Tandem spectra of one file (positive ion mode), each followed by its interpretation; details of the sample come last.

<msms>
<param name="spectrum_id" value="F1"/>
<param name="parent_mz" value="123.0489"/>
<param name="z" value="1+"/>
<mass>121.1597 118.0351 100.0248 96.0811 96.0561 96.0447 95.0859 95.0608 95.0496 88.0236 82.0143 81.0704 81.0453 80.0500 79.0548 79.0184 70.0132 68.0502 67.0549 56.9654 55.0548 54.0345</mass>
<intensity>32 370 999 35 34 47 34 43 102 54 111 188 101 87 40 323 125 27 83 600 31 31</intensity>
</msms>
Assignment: No confident match or formula. Retention 23.4 min.

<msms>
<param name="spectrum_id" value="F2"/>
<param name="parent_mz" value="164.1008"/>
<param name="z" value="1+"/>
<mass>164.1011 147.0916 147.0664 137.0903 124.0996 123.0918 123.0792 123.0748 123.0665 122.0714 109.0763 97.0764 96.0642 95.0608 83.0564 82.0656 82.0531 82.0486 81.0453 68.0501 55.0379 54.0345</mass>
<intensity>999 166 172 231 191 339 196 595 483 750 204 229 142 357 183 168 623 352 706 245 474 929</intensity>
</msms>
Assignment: Precursor loses HCN to 137.0903. Ion formula C8H11N4+; adduct and structure open. What was isolated is the M+1 isotope of that ion. Confidence 0.98. Retention 21.8 min.

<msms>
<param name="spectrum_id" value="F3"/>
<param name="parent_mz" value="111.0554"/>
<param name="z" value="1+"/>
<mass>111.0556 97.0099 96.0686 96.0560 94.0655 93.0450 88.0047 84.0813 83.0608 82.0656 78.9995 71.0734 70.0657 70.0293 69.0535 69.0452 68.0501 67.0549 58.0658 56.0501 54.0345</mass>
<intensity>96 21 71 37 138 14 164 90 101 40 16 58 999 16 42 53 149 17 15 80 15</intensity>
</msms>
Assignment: Precursor loses CO to 83.0608, HNCO to 68.0501. Ion formula probably C5H7N2O+. Another ion of the same compound would help confirm this. Retention 19.9 min.

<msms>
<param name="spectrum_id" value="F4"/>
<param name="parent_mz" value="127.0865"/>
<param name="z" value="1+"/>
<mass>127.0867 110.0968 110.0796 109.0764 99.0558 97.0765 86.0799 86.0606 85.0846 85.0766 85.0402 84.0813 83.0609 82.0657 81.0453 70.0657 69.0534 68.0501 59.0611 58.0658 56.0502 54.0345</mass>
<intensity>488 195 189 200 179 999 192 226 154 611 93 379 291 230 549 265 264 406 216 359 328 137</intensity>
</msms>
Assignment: Precursor loses CH2O to 97.0765, C2H2O to 85.0766, HNCO to 84.0813, C2H6O to 81.0453. Fragments: 97.0765 C5H9N2+, 85.0766 C4H9N2+, 81.0453 C4H5N2+, 68.0501 C4H6N+. Ion C6H11N2O+, likely [M+H]+ of C6H10N2O; structure open. Confidence 0.82. Retention 18.9 min.

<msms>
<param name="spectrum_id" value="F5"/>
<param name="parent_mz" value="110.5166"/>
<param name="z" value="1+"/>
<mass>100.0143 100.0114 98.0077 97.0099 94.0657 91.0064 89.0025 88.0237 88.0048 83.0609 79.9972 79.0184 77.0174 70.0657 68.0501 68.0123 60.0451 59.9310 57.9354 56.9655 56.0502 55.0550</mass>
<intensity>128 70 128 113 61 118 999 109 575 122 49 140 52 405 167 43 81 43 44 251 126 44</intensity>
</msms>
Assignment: Unassigned. Retention 22.3 min.

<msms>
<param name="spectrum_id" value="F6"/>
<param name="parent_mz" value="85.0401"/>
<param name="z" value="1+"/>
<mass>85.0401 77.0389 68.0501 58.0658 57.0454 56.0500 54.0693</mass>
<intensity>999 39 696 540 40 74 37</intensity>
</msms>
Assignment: Small ions: 57.0454 C2H5N2+. Retention 18.6 min.

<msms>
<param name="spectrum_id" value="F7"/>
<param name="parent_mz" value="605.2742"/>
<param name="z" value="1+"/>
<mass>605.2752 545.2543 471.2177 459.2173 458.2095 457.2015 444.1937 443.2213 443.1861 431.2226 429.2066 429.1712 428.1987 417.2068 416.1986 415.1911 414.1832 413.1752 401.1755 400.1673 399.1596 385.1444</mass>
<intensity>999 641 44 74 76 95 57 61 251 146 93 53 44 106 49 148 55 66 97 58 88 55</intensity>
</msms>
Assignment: Peaks explained: 443.1861 C28H27O5+, 431.2226 C28H31O4+, 415.1911 C27H27O4+. Ion C36H37N4O5+, likely [M+H]+ of C36H36N4O5; structure open. Class: Tetrapyrroles and derivatives. Confidence 0.95. Retention 20.5 min.

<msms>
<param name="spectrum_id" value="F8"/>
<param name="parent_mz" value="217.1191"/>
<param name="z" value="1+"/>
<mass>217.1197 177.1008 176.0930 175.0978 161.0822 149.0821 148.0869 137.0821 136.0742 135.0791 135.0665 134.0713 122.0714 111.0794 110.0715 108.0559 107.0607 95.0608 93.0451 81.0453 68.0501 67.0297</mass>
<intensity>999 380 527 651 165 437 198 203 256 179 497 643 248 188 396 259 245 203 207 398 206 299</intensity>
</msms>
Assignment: Fragment formulas: 176.0930 C8H10N5+, 175.0978 C9H11N4+, 134.0713 C7H8N3+. Ion formula probably C10H13N6+. Confidence 0.74. Retention 21.8 min.

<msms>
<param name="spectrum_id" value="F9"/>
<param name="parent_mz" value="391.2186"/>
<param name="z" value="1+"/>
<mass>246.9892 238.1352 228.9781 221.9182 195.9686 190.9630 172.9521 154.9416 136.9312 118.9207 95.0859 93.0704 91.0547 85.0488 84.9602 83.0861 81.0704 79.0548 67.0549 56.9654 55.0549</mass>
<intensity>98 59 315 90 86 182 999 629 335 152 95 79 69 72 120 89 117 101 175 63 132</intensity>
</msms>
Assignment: Small ions: 95.0859 C7H11+, 93.0704 C7H9+, 91.0547 C7H7+, 83.0861 C6H11+, 81.0704 C6H9+, 79.0548 C6H7+, 67.0549 C5H7+, 55.0549 C4H7+. Retention 22.4 min.

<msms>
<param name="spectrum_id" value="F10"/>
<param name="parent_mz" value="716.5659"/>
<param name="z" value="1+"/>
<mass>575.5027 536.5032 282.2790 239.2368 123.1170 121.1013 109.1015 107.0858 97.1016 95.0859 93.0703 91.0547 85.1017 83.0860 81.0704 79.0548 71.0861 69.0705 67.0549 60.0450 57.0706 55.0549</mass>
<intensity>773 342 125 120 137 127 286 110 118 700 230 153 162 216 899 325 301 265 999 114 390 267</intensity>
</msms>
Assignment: Fragments: 95.0859 C7H11+, 81.0704 C6H9+, 79.0548 C6H7+, 71.0861 C5H11+, 67.0549 C5H7+, 57.0706 C4H9+. Ion formula probably C40H78NO9+. Confidence 0.68. Retention 16.4 min.

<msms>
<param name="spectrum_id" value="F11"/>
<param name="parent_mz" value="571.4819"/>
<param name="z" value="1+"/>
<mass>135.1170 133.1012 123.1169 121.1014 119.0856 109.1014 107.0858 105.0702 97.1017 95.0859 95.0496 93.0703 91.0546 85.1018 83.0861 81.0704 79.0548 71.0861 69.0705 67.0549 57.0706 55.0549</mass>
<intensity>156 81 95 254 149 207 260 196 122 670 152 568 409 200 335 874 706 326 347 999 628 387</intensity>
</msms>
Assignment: Small ions: 95.0859 C7H11+, 93.0703 C7H9+, 91.0546 C7H7+, 81.0704 C6H9+, 79.0548 C6H7+, 67.0549 C5H7+, 57.0706 C4H9+, 55.0549 C4H7+. Retention 22.3 min.

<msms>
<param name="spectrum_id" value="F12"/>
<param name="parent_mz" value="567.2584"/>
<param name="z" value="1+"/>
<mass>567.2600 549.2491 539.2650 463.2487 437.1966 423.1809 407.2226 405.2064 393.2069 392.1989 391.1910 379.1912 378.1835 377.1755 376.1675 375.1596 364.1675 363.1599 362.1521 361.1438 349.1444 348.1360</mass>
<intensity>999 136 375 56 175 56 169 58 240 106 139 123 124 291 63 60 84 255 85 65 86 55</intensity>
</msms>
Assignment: Precursor loses CO to 539.2650. Main product ions: 407.2226 C26H31O4+, 393.2069 C25H29O4+, 377.1755 C24H25O4+, 363.1599 C23H23O4+. Ion formula probably C33H35N4O5+. Confidence 0.63. Retention 18.7 min.

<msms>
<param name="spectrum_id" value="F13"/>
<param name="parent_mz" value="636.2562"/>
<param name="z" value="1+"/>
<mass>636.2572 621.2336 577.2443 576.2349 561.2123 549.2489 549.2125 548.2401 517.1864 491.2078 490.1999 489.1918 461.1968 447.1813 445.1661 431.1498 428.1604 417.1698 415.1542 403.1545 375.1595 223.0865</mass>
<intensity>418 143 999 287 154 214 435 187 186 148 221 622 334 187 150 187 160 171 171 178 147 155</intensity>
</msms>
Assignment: Precursor loses C6H10O4 to 490.1999. Retention 18.5 min.

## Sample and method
Organism or sample type: Arabidopsis thaliana
MS platform: Q Exactive
Material: leaves
Method: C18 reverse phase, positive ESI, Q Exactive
Treatment: wounding
Genotype: sulfotransferase 2a mutant
Extract: methanol-water (1:1)
Time: 6 h after wounding
Setting: ambient light
Data set: Athaliana WT mutant 0-6h positive mode
